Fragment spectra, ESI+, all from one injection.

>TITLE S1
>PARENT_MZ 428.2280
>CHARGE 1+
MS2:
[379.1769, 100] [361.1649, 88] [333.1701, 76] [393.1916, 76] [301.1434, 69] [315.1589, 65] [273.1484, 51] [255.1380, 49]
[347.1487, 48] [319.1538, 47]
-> Not annotated. Eluted at 8.3 min.

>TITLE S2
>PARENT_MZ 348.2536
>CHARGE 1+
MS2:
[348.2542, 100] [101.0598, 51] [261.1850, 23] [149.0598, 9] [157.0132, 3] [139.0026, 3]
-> Small ions: 101.0598 C5H9O2+. Eluted at 8.4 min.

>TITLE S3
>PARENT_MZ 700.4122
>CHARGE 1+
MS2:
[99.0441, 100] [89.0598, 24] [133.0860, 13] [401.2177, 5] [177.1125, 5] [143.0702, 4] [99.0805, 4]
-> Small ions: 133.0860 C6H13O3+, 99.0441 C5H7O2+, 89.0598 C4H9O2+. Often a marker: 89.0598 (polyethylene glycol unit); isomers are possible. Eluted at 8.4 min.

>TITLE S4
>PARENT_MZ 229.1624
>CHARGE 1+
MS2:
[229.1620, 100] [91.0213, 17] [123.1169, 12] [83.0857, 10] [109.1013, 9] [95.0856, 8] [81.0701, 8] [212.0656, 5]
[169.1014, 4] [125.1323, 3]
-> Small ions: 125.1323 C9H17+, 123.1169 C9H15+, 109.1013 C8H13+, 95.0856 C7H11+, 83.0857 C6H11+, 81.0701 C6H9+. Eluted at 8.4 min.

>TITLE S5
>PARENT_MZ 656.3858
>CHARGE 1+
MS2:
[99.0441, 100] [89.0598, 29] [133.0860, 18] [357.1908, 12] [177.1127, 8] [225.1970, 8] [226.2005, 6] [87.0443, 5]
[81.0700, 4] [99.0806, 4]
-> Small ions: 133.0860 C6H13O3+, 99.0441 C5H7O2+, 89.0598 C4H9O2+, 87.0443 C4H7O2+. Often a marker: 133.0860 (polyethylene glycol unit), 89.0598 (polyethylene glycol unit); isomers are possible. Eluted at 8.5 min.

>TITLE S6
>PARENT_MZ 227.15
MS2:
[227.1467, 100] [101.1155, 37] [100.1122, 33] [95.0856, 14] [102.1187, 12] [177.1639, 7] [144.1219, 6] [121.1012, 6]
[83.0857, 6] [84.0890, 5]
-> Small ions: 121.1012 C9H13+, 100.1122 C6H14N+, 95.0856 C7H11+. Eluted at 8.5 min.

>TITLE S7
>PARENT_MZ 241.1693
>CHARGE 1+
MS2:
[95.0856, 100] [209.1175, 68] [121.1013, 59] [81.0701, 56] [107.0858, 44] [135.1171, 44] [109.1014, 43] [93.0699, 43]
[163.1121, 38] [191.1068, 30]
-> Small ions: 135.1171 C10H15+, 121.1013 C9H13+, 109.1014 C8H13+, 107.0858 C8H11+, 95.0856 C7H11+, 93.0699 C7H9+, 81.0701 C6H9+. Eluted at 8.5 min.

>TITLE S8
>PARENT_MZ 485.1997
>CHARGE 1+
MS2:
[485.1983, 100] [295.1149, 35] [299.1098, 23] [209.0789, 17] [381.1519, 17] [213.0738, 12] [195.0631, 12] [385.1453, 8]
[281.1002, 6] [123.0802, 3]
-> Small ions: 123.0802 C8H11O+. Eluted at 8.5 min.

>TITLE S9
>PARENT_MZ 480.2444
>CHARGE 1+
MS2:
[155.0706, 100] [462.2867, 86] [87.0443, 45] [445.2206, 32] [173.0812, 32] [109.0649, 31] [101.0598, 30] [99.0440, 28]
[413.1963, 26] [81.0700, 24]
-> Small ions: 173.0812 C8H13O4+, 155.0706 C8H11O3+, 109.0649 C7H9O+, 101.0598 C5H9O2+, 99.0440 C5H7O2+, 87.0443 C4H7O2+, 81.0700 C6H9+. Eluted at 8.5 min.

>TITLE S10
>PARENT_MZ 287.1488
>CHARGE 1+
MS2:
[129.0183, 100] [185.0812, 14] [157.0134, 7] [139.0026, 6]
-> Small ions: 157.0134 C6H5O5+, 129.0183 C5H5O4+. Eluted at 8.6 min.

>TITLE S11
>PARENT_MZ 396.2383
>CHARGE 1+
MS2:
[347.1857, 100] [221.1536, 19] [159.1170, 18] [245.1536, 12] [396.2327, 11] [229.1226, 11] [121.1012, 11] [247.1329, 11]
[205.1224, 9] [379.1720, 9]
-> Small ions: 159.1170 C12H15+, 121.1012 C9H13+. Eluted at 8.6 min.

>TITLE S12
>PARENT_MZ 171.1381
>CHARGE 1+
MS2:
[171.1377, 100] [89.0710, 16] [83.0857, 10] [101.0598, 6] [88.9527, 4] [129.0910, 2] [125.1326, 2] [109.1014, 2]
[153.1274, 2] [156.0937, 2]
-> Small ions: 153.1274 C10H17O+, 129.0910 C7H13O2+, 125.1326 C9H17+, 109.1014 C8H13+, 101.0598 C5H9O2+, 83.0857 C6H11+. Eluted at 8.6 min.

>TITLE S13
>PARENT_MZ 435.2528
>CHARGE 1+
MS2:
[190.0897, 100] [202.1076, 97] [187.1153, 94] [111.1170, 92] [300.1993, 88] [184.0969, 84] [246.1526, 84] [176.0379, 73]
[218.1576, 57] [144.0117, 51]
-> Small ions: 111.1170 C8H15+. Eluted at 8.7 min.

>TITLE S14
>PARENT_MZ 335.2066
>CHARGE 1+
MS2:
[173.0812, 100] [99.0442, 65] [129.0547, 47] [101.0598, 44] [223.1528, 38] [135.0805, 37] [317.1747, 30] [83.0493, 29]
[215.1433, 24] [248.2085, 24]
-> Small ions: 173.0812 C8H13O4+, 135.0805 C9H11O+, 129.0547 C6H9O3+, 101.0598 C5H9O2+, 99.0442 C5H7O2+, 83.0493 C5H7O+. Eluted at 8.7 min.

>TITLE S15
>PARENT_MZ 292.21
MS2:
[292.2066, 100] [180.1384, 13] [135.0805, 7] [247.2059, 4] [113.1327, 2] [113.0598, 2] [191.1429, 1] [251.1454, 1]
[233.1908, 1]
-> Small ions: 113.1327 C8H17+. Eluted at 8.7 min.

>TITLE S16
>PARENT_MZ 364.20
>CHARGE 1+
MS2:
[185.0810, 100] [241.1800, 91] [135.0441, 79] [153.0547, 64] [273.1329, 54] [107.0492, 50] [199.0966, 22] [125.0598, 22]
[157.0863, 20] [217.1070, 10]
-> Small ions: 157.0863 C8H13O3+, 153.0547 C8H9O3+, 125.0598 C7H9O2+, 107.0492 C7H7O+. Eluted at 8.8 min.

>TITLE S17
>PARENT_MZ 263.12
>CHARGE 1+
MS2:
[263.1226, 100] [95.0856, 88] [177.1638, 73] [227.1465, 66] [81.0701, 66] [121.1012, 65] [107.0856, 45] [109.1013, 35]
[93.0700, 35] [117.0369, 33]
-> Small ions: 121.1012 C9H13+, 109.1013 C8H13+, 107.0856 C8H11+, 95.0856 C7H11+, 93.0700 C7H9+, 81.0701 C6H9+. Eluted at 8.8 min.

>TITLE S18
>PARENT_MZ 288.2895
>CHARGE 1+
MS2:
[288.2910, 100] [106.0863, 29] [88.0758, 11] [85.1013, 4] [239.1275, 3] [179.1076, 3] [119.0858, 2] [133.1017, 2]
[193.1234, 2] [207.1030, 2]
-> Small ions: 106.0863 C4H12NO2+, 88.0758 C4H10NO+, 85.1013 C6H13+. Eluted at 8.8 min.

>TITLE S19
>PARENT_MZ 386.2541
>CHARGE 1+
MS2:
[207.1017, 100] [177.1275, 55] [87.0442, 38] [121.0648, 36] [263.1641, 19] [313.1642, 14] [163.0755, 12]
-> Small ions: 121.0648 C8H9O+, 87.0442 C4H7O2+. Eluted at 8.8 min.

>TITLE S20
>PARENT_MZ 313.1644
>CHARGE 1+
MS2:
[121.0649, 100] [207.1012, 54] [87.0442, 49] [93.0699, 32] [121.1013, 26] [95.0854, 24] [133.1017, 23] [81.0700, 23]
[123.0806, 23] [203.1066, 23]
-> Small ions: 133.1017 C10H13+, 123.0806 C8H11O+, 121.1013 C9H13+, 121.0649 C8H9O+, 95.0854 C7H11+, 93.0699 C7H9+, 87.0442 C4H7O2+, 81.0700 C6H9+. Eluted at 8.8 min.

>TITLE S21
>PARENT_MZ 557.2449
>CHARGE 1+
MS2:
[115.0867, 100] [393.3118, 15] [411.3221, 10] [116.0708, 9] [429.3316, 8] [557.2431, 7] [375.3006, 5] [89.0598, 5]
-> Small ions: 116.0708 C5H10NO2+, 115.0867 C5H11N2O+, 89.0598 C4H9O2+. Eluted at 8.9 min.

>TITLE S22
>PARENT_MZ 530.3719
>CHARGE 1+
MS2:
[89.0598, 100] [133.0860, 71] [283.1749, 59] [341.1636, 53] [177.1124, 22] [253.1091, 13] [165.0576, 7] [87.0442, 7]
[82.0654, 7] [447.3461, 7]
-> Small ions: 133.0860 C6H13O3+, 89.0598 C4H9O2+, 87.0442 C4H7O2+, 82.0654 C5H8N+. Often a marker: 133.0860 (polyethylene glycol unit), 89.0598 (polyethylene glycol unit); isomers are possible. Eluted at 8.9 min.

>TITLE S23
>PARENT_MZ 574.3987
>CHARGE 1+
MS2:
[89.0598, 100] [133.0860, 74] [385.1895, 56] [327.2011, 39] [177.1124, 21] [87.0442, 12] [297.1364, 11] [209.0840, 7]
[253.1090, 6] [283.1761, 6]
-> Small ions: 133.0860 C6H13O3+, 89.0598 C4H9O2+, 87.0442 C4H7O2+. Often a marker: 133.0860 (polyethylene glycol unit), 89.0598 (polyethylene glycol unit); isomers are possible. Eluted at 9.0 min.

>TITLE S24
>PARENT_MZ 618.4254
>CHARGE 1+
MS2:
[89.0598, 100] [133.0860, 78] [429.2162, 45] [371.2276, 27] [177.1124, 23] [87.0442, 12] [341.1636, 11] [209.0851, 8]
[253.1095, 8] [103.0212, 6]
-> Small ions: 133.0860 C6H13O3+, 89.0598 C4H9O2+, 87.0442 C4H7O2+. Often a marker: 133.0860 (polyethylene glycol unit), 89.0598 (polyethylene glycol unit); isomers are possible. Eluted at 9.0 min.

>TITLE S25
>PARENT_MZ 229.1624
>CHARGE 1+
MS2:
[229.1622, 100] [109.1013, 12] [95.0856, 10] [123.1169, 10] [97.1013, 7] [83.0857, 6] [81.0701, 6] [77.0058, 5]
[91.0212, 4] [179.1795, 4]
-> Small ions: 123.1169 C9H15+, 109.1013 C8H13+, 97.1013 C7H13+, 95.0856 C7H11+, 83.0857 C6H11+, 81.0701 C6H9+. Eluted at 9.0 min.

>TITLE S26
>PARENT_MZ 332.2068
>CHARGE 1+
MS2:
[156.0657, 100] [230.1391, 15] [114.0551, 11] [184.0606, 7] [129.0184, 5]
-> Small ions: 156.0657 C7H10NO3+, 129.0184 C5H5O4+, 114.0551 C5H8NO2+. Eluted at 9.0 min.

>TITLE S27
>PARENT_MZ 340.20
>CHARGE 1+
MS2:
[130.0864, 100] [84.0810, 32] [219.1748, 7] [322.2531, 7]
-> Small ions: 130.0864 C6H12NO2+, 84.0810 C5H10N+. Often a marker: 84.0810 (lysine or pipecolate immonium); isomers are possible. Eluted at 9.0 min.

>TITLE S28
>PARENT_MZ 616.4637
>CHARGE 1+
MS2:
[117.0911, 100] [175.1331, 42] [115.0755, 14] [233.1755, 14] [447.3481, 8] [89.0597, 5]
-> Small ions: 117.0911 C6H13O2+, 115.0755 C6H11O2+. Eluted at 9.1 min.

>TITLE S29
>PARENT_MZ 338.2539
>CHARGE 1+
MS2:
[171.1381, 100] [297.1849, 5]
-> No confident match or formula. Eluted at 9.1 min.

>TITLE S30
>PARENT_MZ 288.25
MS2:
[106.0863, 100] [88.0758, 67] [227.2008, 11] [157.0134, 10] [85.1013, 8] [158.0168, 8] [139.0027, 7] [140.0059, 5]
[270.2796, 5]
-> Small ions: 88.0758 C4H10NO+, 85.1013 C6H13+. Eluted at 9.2 min.

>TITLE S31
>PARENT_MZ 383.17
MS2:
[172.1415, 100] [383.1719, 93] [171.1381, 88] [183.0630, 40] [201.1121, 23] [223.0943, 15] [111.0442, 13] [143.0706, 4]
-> Small ions: 171.1381 C10H19O2+, 111.0442 C6H7O2+. Eluted at 9.2 min.

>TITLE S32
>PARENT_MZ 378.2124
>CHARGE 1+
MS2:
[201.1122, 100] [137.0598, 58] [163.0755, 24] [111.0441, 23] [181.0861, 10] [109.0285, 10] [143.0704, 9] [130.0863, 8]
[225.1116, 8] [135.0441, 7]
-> Small ions: 143.0704 C7H11O3+, 130.0863 C6H12NO2+, 111.0441 C6H7O2+, 109.0285 C6H5O2+. Eluted at 9.2 min.

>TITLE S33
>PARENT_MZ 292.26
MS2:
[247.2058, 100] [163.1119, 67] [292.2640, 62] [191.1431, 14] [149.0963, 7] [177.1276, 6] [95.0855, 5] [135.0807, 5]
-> No annotation. Eluted at 9.2 min.

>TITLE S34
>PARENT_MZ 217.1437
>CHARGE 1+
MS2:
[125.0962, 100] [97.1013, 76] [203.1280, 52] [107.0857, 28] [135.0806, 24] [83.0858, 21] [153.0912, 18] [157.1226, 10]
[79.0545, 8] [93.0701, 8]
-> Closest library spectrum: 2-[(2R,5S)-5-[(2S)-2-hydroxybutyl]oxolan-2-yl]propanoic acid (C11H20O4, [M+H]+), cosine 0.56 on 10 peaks; too weak to name it. Small ions: 157.1226 C9H17O2+, 125.0962 C8H13O+, 97.1013 C7H13+, 83.0858 C6H11+. Eluted at 9.3 min.

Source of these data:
Study organism: Coral reef
Material: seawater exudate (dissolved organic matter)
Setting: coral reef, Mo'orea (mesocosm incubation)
Project: IIN - Coral Reef Metabolites Moorea
Tags: GNPS, iin, coral reef, Moorea
Accession: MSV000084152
